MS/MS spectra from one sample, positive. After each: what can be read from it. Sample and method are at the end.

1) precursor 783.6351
Intermediate (5-25%) at m/z 765.641 724.519 723.494.
Dominant (above 25% of base peak) at m/z 184.004 [C6H5N2O3P+•].
Identity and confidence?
C45H88N2O6P+; most likely C45H87N2O6P as [M+H]+. No structure assigned. Likely class: Sphingolipids. This scan alone may not settle the call. (p = 0.91). RT = 20.5 min

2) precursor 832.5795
Minor (below 5%) at m/z 832.582 [precursor].
Intermediate (5-25%) at m/z 773.508 [C43H75NaO8P+ loss of C3H9N] 627.534 [C41H71O4+] 489.237 [C25H39NaO6P+] 341.305 [C21H41O3+].
Dominant (above 25% of base peak) at m/z 649.516 146.982 [C2H5NaO4P+].
Which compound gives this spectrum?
Tentatively the lipid PC 38:4 (C46H84NO8P, [M+Na]+). (p = 0.50). RT = 20.6 min

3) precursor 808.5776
Minor (below 5%) at m/z 626.521 465.237.
Dominant (above 25% of base peak) at m/z 808.582 [precursor] 749.508 [C41H75NaO8P+ loss of C3H9N] 625.516 603.534 [C39H71O4+] 184.073 146.982 [C2H5NaO4P+].
Best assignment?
Ion formula C44H84NNaO8P+; adduct and structure open. Likely class: Glycerophospholipids. (p = 0.95). RT = 20.8 min

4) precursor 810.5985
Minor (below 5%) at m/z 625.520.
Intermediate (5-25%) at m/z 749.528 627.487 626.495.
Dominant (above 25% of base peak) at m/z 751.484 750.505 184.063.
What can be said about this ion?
Ion formula C46H85NO8P+; adduct and structure open. Much of the strong signal is not assigned to this ion. RT = 20.8 min

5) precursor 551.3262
Minor (below 5%) at m/z 384.144.
Intermediate (5-25%) at m/z 551.328 [precursor] 440.207 383.141 [C22H24O4P+].
Dominant (above 25% of base peak) at m/z 496.269 495.266 [C30H40O4P+ loss of C4H8] 439.203 [C26H32O4P+].
What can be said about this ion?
C34H48O4P+; most likely C34H47O4P as [M+H]+. No structure assigned. (p = 0.73). RT = 20.9 min.
Ranked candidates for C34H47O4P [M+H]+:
- bis(2,4-ditert-butylphenyl) phenyl phosphate, CC(C)(C)c1ccc(OP(=O)(Oc2ccccc2)Oc2ccc(C(C)(C)C)cc2C(C)(C)C)c(C(C)(C)C)c1: 0.28
- CC(C)(C)c1ccc(OP(=O)(Oc2ccc(C(C)(C)C)cc2)Oc2ccc(C(C)(C)C)cc2C(C)(C)C)cc1 (in silico): 0.03
- not listed: 0.69

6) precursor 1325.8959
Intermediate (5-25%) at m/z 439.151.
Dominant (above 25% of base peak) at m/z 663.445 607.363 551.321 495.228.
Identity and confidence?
Ion formula probably C84H127O8P2+. Another ion of the same compound would help confirm this. Much of the strong signal is not assigned to this ion. RT = 20.9 min

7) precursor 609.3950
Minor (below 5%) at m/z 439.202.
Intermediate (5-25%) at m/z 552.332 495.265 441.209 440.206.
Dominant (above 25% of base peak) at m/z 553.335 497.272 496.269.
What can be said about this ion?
Ion formula probably C38H56O4P+. The selected precursor is its M+2 isotope peak. RT = 21.0 min

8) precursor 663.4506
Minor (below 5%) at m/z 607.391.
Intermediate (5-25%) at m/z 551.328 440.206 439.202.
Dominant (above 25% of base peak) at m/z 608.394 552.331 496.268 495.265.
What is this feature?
Likely Tris(2,4-di-tert-butylphenyl)phosphate, CC(C)(C)c1ccc(OP(=O)(Oc2ccc(C(C)(C)C)cc2C(C)(C)C)Oc2ccc(C(C)(C)C)cc2C(C)(C)C)c(C(C)(C)C)c1 (C42H63O4P, [M+H]+). RT = 21.0 min

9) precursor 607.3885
Intermediate (5-25%) at m/z 439.203 [C26H32O4P+].
Dominant (above 25% of base peak) at m/z 551.328 [C34H48O4P+ loss of C4H8] 495.265 [C30H40O4P+].
Which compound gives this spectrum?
C38H56O4P+; most likely C38H55O4P as [M+H]+. No structure assigned. Likely class: Organic phosphoric acids and derivatives. (p = 0.88). RT = 21.0 min.
Ranked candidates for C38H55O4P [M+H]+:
- CC(C)(C)c1ccc(OP(=O)(Oc2ccc(C(C)(C)C)cc2C(C)(C)C)Oc2ccc(C(C)(C)C)cc2C(C)(C)C)cc1 (in silico): 0.16
- (2-tert-butylphenyl) bis(2,4-ditert-butylphenyl) phosphate, CC(C)(C)c1ccc(OP(=O)(Oc2ccccc2C(C)(C)C)Oc2ccc(C(C)(C)C)cc2C(C)(C)C)c(C(C)(C)C)c1: 0.04
- not listed: 0.80

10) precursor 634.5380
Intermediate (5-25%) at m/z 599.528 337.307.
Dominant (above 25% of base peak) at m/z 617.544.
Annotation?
Ion formula probably C39H72NO5+. Much of the strong signal is not assigned to this ion. RT = 21.2 min

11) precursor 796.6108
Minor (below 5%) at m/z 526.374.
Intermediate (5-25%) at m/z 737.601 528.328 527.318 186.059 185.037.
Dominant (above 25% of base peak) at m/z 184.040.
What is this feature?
Ion formula probably C46H85NO7P+. The selected precursor is its M+2 isotope peak. (p = 0.67). RT = 21.3 min

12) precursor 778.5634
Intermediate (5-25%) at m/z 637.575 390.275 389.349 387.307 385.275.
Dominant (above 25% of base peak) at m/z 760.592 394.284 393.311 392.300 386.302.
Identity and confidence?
Ion formula probably C45H79NO7P+. The selected precursor is its M+2 isotope peak. RT = 21.3 min

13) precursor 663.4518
Intermediate (5-25%) at m/z 552.358 551.368.
Dominant (above 25% of base peak) at m/z 608.399 [C38H57O4P+•] 607.484.
Best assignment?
Likely Tris(2,4-di-tert-butylphenyl)phosphate, CC(C)(C)c1ccc(OP(=O)(Oc2ccc(C(C)(C)C)cc2C(C)(C)C)Oc2ccc(C(C)(C)C)cc2C(C)(C)C)c(C(C)(C)C)c1 (C42H63O4P, [M+H]+). Likely class: Organic phosphoric acids and derivatives. This scan alone may not settle the call. (p = 0.78). RT = 21.4 min.
Ranked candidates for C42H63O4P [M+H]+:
- Tris(2,4-di-tert-butylphenyl)phosphate, CC(C)(C)c1ccc(OP(=O)(Oc2ccc(C(C)(C)C)cc2C(C)(C)C)Oc2ccc(C(C)(C)C)cc2C(C)(C)C)c(C(C)(C)C)c1: 0.78
- not listed: 0.22

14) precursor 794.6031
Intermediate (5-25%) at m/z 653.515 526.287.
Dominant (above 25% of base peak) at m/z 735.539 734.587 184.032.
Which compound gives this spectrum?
Ion formula probably C46H85NO7P+. This scan alone may not settle the call. RT = 21.4 min

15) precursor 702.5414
Minor (below 5%) at m/z 392.289.
Intermediate (5-25%) at m/z 684.599 313.285.
Dominant (above 25% of base peak) at m/z 390.279 364.259 [C18H39NO4P+] 339.335.
Which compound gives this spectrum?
Ion formula probably C39H77NO7P+. Likely class: Glycerophospholipids. This scan alone may not settle the call. (p = 0.79). RT = 21.6 min

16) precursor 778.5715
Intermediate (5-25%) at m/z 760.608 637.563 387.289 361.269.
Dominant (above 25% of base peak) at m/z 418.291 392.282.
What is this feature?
Ion formula C45H81NO7P+; adduct and structure open. RT = 21.7 min

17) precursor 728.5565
Intermediate (5-25%) at m/z 710.522 [C41H75O7P+•].
Dominant (above 25% of base peak) at m/z 392.234 [C22H35NO3P+] 337.293.
Which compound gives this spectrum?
Ion formula probably C41H79NO7P+. Likely class: Glycerophospholipids. This scan alone may not settle the call. (p = 0.89). RT = 21.9 min

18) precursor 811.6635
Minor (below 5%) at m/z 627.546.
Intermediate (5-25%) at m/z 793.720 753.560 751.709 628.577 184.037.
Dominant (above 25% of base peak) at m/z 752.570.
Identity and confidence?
Ion formula probably C47H92N2O6P+. This scan alone may not settle the call. Much of the strong signal is not assigned to this ion. RT = 21.9 min

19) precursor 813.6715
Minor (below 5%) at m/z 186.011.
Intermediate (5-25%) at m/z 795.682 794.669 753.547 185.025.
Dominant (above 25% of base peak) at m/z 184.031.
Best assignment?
Tentatively the lipid SM 42:3;O2 (C47H91N2O6P, [M+H]+). The selected precursor is its M+2 isotope peak. (p = 0.54). RT = 21.9 min

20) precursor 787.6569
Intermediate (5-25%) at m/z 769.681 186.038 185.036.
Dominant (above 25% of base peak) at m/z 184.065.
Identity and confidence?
Ion formula probably C45H90N2O6P+. The selected precursor is its M+2 isotope peak. (p = 0.51). RT = 22.2 min

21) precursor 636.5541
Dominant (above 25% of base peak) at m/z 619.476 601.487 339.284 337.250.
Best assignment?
Ion formula C39H74NO5+; adduct and structure open. This scan alone may not settle the call. Much of the strong signal is not assigned to this ion. RT = 22.3 min

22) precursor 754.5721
Intermediate (5-25%) at m/z 736.531 613.491.
Dominant (above 25% of base peak) at m/z 392.233 [C22H35NO3P+] 363.279.
Best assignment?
Ion formula probably C43H81NO7P+. This scan alone may not settle the call. (p = 0.74). RT = 22.3 min

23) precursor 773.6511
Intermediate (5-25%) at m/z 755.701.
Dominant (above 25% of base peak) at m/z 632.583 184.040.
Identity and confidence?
Ion formula probably C44H90N2O6P+. This scan alone may not settle the call. RT = 22.3 min

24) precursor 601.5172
Intermediate (5-25%) at m/z 545.493 [C36H65O3+ loss of C3H4O] 527.482 [C36H63O2+ loss of C3H6O2] 263.237 [C18H31O+] 149.132 [C11H17+] 135.117 [C10H15+] 123.117 [C9H15+] 121.101 [C9H13+] 109.101 [C8H13+] 95.085 [C7H11+].
Dominant (above 25% of base peak) at m/z 601.519 [precursor].
What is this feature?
Ion formula probably C39H69O4+. (p = 0.85). RT = 22.3 min

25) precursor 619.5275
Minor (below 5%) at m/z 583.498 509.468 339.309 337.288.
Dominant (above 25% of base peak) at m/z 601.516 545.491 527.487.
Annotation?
Ion formula probably C39H71O5+. RT = 22.3 min

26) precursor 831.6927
Intermediate (5-25%) at m/z 813.746.
Dominant (above 25% of base peak) at m/z 831.699 [precursor] 184.051 [C12H8O2+•].
Identity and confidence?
C47H96N2O7P+; most likely C47H95N2O7P as [M+H]+. No structure assigned. This scan alone may not settle the call. (p = 0.78). RT = 22.3 min

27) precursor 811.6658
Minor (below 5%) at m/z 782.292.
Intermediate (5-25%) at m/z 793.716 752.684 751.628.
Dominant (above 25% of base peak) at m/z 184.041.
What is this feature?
Ion formula probably C47H92N2O6P+. This scan alone may not settle the call. RT = 22.4 min

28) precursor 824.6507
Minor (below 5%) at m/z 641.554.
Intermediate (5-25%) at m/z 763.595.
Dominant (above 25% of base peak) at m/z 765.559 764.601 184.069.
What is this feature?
Ion formula probably C48H91NO7P+. Much of the strong signal is not assigned to this ion. RT = 22.4 min

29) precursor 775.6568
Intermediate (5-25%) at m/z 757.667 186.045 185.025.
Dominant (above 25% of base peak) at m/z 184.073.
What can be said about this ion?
Likely the lipid SM 39:1;O2 (C44H89N2O6P, [M+H]+). The selected precursor is its M+2 isotope peak. (p = 0.84). RT = 22.5 min

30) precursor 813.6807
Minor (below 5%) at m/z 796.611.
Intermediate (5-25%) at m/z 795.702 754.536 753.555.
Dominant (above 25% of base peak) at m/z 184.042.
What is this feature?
Ion formula C47H94N2O6P+; adduct and structure open. This scan alone may not settle the call. RT = 22.5 min

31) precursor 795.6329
Minor (below 5%) at m/z 795.636 [precursor] 184.073.
Intermediate (5-25%) at m/z 737.565 146.982 [C2H5NaO4P+].
Dominant (above 25% of base peak) at m/z 736.561 [C41H80NNaO6P+ loss of C3H9N] 613.573 612.569.
What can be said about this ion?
C44H89N2NaO6P+; most likely C44H89N2O6P as [M+Na]+. No structure assigned. Likely class: Sphingolipids. (p = 0.78). RT = 22.5 min

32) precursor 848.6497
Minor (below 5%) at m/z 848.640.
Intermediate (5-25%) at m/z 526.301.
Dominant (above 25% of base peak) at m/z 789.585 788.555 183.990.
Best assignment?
Ion formula probably C50H91NO7P+. This scan alone may not settle the call. RT = 22.5 min

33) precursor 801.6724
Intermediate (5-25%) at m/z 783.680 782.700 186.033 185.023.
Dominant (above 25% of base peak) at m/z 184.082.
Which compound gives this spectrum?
Ion formula probably C46H92N2O6P+. The selected precursor is its M+2 isotope peak. RT = 22.6 min

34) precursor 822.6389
Minor (below 5%) at m/z 822.651 640.590 125.000.
Intermediate (5-25%) at m/z 762.577 [C45H81NO6P+ loss of C3H8O] 146.982.
Dominant (above 25% of base peak) at m/z 763.580 639.587 [C47H75+] 638.584 184.073 [C5H15NO4P+].
What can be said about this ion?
Tentatively the lipid PC O-40:5 (C48H88NO7P, [M+H]+). (p = 0.55). RT = 22.6 min

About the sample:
Organism: Homo sapiens
Preparation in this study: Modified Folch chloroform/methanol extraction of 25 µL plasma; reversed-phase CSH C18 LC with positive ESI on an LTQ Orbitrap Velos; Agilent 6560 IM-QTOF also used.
Run details: method: LC-MS positive mode, Orbitrap Velos, CSH column; extract: modified Folch chloroform/methanol; material: plasma
Dataset: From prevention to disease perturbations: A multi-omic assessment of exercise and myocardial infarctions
